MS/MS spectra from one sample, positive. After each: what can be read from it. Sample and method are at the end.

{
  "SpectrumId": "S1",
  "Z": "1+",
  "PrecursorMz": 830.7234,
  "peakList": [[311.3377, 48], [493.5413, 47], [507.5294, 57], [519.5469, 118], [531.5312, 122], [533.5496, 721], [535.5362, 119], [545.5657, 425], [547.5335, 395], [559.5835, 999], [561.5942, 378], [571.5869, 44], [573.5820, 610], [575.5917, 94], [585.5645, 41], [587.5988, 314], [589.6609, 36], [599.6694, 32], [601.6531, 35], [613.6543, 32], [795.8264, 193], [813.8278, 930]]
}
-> Best ion formula, uncertain: C52H96NO6+. Elutes at 26.6 min.

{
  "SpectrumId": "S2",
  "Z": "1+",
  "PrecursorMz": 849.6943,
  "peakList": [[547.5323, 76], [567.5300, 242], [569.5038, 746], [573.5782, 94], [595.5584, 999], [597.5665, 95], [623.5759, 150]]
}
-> Best ion formula, uncertain: C53H94NaO6+. A better scan would help confirm this. Elutes at 26.9 min.

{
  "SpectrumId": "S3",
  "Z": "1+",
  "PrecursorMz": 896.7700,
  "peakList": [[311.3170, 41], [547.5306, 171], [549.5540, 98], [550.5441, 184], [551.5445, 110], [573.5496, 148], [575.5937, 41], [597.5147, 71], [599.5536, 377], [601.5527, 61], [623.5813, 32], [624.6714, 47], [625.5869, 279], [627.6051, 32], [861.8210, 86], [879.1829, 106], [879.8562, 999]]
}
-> Best ion formula, uncertain: C57H102NO6+. Elutes at 27.0 min.

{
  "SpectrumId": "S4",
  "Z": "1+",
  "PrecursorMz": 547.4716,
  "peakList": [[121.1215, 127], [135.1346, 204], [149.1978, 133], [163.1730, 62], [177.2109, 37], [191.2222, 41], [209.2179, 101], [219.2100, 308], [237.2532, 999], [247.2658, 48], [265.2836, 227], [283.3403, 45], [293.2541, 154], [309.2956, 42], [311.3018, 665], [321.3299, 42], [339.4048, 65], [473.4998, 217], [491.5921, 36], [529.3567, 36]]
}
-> Best ion formula, uncertain: C35H63O4+. A better scan would help confirm this. Some main peaks are unassigned, so the spectrum may be mixed. Elutes at 26.7 min.

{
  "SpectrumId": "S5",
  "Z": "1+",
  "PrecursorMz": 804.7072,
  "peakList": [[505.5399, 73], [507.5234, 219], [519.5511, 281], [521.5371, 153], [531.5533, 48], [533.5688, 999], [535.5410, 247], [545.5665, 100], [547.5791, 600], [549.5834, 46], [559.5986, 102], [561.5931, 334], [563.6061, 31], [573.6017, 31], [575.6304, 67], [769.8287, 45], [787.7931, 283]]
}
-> Best ion formula, uncertain: C50H94NO6+. Elutes at 26.6 min.

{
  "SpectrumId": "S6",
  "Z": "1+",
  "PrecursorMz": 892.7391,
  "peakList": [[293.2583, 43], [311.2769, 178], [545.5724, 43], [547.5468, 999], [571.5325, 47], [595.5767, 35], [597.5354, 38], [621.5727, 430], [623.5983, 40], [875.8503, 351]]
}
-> Best ion formula, uncertain: C57H98NO6+. A better scan would help confirm this. Elutes at 26.6 min.
Peak assignments: m/z 623.5983 C40H79O4+ | m/z 547.5468 C37H71O2+

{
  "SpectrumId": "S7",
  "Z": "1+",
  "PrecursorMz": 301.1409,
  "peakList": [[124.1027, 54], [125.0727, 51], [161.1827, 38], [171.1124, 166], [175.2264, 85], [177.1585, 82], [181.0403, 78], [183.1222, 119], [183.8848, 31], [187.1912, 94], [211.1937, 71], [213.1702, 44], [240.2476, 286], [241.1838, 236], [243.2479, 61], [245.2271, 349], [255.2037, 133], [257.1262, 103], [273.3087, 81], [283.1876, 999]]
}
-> Ion formula C16H22NaO4+; adduct and structure open. Another ion of the same compound would help confirm this. Some main peaks are unassigned, so the spectrum may be mixed. Elutes at 26.6 min.

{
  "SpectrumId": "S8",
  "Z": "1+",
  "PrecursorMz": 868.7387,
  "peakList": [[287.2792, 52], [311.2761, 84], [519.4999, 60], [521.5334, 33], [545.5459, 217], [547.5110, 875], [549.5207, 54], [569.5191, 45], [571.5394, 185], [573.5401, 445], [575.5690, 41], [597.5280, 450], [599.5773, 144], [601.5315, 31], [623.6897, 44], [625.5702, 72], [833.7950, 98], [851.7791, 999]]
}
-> Best ion formula, uncertain: C55H98NO6+. Elutes at 26.7 min.

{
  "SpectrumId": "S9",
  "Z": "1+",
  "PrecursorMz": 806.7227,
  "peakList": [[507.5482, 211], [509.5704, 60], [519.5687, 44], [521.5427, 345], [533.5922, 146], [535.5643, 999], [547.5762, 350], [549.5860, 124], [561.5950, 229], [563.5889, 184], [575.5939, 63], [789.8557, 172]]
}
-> Best ion formula, uncertain: C50H96NO6+. A better scan would help confirm this. Elutes at 27.0 min.

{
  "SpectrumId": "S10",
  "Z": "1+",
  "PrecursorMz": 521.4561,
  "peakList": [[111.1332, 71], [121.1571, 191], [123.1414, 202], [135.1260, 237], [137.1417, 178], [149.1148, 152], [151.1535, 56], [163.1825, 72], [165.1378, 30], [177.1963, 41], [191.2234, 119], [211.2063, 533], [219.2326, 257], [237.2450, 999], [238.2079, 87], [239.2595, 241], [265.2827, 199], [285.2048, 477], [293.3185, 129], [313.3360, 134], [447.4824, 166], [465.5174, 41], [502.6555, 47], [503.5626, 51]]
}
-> Best ion formula, uncertain: C33H61O4+. A better scan would help confirm this. Some main peaks are unassigned, so the spectrum may be mixed. Elutes at 26.7 min.

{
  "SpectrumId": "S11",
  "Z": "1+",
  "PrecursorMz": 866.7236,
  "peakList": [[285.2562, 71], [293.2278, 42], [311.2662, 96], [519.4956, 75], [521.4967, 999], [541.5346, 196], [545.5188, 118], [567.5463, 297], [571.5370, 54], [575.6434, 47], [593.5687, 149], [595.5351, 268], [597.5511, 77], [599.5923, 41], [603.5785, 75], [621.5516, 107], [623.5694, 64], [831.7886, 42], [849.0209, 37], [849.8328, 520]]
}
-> Best ion formula, uncertain: C55H96NO6+. Elutes at 26.5 min.
Peak assignments: m/z 621.5516 C42H71NO2+• | m/z 595.5351 C40H69NO2+• | m/z 593.5687 C42H73O+ | m/z 545.5188 C36H67NO2+• | m/z 541.5346 C38H69O+ | m/z 521.4967 C37H63N+• | m/z 519.4956 C38H63+ | m/z 293.2278 C22H29+

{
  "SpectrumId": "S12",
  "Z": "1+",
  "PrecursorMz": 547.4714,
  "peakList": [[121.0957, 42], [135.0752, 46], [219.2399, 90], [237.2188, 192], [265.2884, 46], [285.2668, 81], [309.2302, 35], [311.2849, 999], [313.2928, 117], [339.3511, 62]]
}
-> Ion formula C35H63O4+; adduct and structure open. A better scan would help confirm this. Some main peaks are unassigned, so the spectrum may be mixed. Elutes at 27.0 min.

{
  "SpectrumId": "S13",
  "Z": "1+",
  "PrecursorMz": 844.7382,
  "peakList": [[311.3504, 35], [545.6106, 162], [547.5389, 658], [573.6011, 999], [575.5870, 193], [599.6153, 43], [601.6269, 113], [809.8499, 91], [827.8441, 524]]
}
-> Best ion formula, uncertain: C53H98NO6+. Elutes at 26.9 min.

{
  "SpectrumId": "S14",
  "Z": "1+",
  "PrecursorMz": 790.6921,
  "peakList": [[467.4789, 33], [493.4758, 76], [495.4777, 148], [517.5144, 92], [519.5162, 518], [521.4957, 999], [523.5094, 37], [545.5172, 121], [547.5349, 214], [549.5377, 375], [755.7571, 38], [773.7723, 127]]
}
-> Best ion formula, uncertain: C49H92NO6+. Elutes at 26.6 min.
Peak assignments: m/z 521.4957 C34H65O3+ | m/z 519.5162 C35H67O2+ | m/z 495.4777 C32H63O3+

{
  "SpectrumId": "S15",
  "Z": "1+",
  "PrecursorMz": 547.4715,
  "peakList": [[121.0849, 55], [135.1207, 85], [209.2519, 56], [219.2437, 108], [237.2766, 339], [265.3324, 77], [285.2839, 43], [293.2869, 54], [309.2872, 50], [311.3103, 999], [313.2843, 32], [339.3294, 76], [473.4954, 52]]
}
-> Best ion formula, uncertain: C35H63O4+. A better scan would help confirm this. Some main peaks are unassigned, so the spectrum may be mixed. Elutes at 26.8 min.

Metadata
Organism: Homo sapiens
Mass spectrometer: LTQ Orbitrap Velos
Study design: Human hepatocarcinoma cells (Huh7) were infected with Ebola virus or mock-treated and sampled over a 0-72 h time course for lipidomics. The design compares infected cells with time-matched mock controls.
Treatment: mock infection (no virus)
Method: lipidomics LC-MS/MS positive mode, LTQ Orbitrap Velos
Extract: chloroform/methanol lipid phase (MPLEx)
Time: 48 h
Material: hepatocarcinoma cell line cells
Study: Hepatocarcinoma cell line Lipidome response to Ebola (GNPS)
Keywords: omics, lipidomics, Ebola
MassIVE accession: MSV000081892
